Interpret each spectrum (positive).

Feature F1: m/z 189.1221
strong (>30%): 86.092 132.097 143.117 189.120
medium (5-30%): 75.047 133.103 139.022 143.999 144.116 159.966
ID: Neutral losses: CH2O2 to 143.117. No confident formula. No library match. Eluted at 1.4 min.

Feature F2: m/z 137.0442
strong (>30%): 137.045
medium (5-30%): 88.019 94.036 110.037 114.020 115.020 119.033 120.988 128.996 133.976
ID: C4H9O5+; most likely C4H8O5 as [M+H]+. No structure assigned. Eluted at 1.4 min.

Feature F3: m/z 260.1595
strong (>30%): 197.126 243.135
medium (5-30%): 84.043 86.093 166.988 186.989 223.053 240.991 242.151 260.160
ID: Best ion formula, uncertain: C11H22N3O4+. Some main peaks are unassigned, so the spectrum may be mixed. Eluted at 1.4 min.

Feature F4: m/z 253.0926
strong (>30%): 137.046 [C5H5N4O+]
medium (5-30%): 93.018 [C2H5O4+] 112.988 [C4HO4+] 117.056 [C8H7N+•] 138.040 159.971 167.024 214.001 219.219 230.985
ID: [M+H]+ of C10H12N4O4; best candidate, uncertain: Deoxyinosine, O=c1[nH]cnc2c1ncn2C1CC(O)C(CO)O1. Eluted at 1.4 min.
Possible structures for C10H12N4O4 [M+H]+ (probability): Deoxyinosine, O=c1[nH]cnc2c1ncn2C1CC(O)C(CO)O1, p=0.58 | O=c1[nH]cnc2c1ncn2C1OC(CO)CC1O, p=0.05 | other, p=0.37

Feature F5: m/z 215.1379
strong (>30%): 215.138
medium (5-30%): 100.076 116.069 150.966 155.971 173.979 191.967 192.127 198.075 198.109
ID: Best ion formula, uncertain: C10H19N2O3+. This scan alone may not settle the call. Eluted at 1.5 min.

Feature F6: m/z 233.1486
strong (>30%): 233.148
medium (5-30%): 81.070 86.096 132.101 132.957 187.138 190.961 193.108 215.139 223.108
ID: Best ion formula, uncertain: C10H21N2O4+. Eluted at 1.5 min.

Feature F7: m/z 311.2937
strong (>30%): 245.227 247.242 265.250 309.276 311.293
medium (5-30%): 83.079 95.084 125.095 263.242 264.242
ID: Composition C20H39O2+; not identified further. Some main peaks are unassigned, so the spectrum may be mixed. Eluted at 1.6 min.

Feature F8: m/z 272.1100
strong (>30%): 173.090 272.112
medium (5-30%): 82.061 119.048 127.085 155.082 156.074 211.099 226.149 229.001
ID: Best ion formula, uncertain: C10H19NNaO6+. Another ion of the same compound would help confirm this. Eluted at 1.6 min.

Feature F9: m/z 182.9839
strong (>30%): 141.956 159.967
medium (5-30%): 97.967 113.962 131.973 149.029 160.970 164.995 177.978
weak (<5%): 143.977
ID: Likely inorganic or metal-containing ion. Eluted at 1.6 min.

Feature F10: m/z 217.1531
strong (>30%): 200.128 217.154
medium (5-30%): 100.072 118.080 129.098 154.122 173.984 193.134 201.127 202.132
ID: Composition C10H21N2O3+; not identified further. This scan alone may not settle the call. Eluted at 1.6 min.

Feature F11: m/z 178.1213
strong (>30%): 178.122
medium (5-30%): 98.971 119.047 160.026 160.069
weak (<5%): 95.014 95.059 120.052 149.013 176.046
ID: Composition C11H16NO+; not identified further. This scan alone may not settle the call. Eluted at 1.6 min.

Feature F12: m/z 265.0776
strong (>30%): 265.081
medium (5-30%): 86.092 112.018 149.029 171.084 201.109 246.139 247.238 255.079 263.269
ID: Best ion formula, uncertain: C10H14N2NaO5+. Another ion of the same compound would help confirm this. Eluted at 1.7 min.

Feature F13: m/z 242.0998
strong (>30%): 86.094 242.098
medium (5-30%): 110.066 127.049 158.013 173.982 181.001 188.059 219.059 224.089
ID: Composition C9H17NNaO5+; not identified further. Another ion of the same compound would help confirm this. Some main peaks are unassigned, so the spectrum may be mixed. Eluted at 1.7 min.

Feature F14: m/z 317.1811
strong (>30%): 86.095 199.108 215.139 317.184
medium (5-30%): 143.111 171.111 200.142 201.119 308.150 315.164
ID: Composition C13H25N4O5+; not identified further. This scan alone may not settle the call. Eluted at 1.7 min.

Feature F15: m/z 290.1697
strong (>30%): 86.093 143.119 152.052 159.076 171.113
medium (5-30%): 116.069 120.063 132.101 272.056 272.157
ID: Best ion formula, uncertain: C12H24N3O5+. Eluted at 1.7 min.

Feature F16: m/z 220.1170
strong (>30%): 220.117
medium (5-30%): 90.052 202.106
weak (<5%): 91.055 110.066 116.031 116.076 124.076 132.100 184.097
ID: Composition C9H18NO5+; not identified further. This scan alone may not settle the call. Eluted at 1.7 min.

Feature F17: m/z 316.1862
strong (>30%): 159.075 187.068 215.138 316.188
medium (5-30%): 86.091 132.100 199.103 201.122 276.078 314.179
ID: Composition C14H26N3O5+; not identified further. This scan alone may not settle the call. Eluted at 1.7 min.

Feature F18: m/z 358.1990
strong (>30%): 243.134 [C11H19N2O4+] 358.195 [precursor]
medium (5-30%): 114.088 116.070 [C5H10NO2+] 135.114 [C5H15N2O2+] 172.068 227.102 [C10H15N2O4+] 243.092 244.106 [C10H16N2O5+•] 298.153 [C14H22N2O5+•]
ID: Best ion formula, uncertain: C16H28N3O6+. This scan alone may not settle the call. Eluted at 1.7 min.

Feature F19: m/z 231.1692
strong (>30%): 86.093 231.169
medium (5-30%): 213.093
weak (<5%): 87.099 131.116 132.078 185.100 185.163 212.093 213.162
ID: C11H23N2O3+; most likely C11H22N2O3 as [M+H]+. No structure assigned. Eluted at 1.8 min.

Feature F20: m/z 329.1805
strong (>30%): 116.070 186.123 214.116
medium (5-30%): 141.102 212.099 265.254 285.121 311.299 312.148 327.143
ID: Best ion formula, uncertain: C14H25N4O5+. This scan alone may not settle the call. Eluted at 1.8 min.

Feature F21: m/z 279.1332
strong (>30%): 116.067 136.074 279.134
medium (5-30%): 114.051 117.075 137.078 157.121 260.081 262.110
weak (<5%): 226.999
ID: Best ion formula, uncertain: C14H19N2O4+. Eluted at 1.8 min.

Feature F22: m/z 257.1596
strong (>30%): 198.111 257.159 [precursor]
medium (5-30%): 86.092 116.069 133.028 [C8H5O2+] 142.096 162.104 173.979 197.128 [C10H17N2O2+ (CH4N2O lost)] 199.114
ID: C11H21N4O3+; most likely C11H20N4O3 as [M+H]+. No structure assigned. This scan alone may not settle the call. Eluted at 1.8 min.

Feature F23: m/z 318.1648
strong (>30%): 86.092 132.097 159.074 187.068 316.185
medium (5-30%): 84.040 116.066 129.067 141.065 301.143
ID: Composition C13H24N3O6+; not identified further. This scan alone may not settle the call. Some main peaks are unassigned, so the spectrum may be mixed. Eluted at 1.8 min.

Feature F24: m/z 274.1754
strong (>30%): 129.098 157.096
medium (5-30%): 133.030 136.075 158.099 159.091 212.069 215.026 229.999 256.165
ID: Best ion formula, uncertain: C12H24N3O4+. Eluted at 1.9 min.

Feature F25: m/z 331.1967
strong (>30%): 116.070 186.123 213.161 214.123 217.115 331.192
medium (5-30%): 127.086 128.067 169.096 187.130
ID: Composition C14H27N4O5+; not identified further. This scan alone may not settle the call. Eluted at 1.9 min.

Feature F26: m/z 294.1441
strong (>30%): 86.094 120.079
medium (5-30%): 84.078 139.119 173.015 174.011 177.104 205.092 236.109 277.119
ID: Composition C14H20N3O4+; not identified further. This scan alone may not settle the call. Some main peaks are unassigned, so the spectrum may be mixed. Eluted at 1.9 min.

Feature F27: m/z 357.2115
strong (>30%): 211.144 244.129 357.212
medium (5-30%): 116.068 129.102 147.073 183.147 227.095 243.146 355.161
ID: Best ion formula, uncertain: C16H29N4O5+. This scan alone may not settle the call. Eluted at 2.0 min.

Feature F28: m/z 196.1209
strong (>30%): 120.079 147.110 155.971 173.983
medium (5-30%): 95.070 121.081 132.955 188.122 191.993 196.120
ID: No confident formula. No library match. Eluted at 2.0 min.

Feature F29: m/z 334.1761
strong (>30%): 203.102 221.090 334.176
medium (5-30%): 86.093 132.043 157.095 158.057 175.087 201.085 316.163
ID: Composition C17H24N3O4+; not identified further. This scan alone may not settle the call. Eluted at 2.0 min.

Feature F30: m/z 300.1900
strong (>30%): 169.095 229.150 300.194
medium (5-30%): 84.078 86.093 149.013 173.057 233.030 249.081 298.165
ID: No confident formula. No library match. Eluted at 2.0 min.

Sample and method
Source: Mus musculus
MS platform: maXis
Preparation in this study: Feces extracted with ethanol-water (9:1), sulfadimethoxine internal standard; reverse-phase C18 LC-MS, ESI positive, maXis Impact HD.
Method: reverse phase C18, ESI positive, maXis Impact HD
Genotype: Iga knockout
Antibiotics: none
Material: feces
Treatment: high-fat diet
Time: 11 months
Extract: ethanol-water (9:1)
Strain: C57Bl/6
Health: NASH, HCC, no IgA
Title: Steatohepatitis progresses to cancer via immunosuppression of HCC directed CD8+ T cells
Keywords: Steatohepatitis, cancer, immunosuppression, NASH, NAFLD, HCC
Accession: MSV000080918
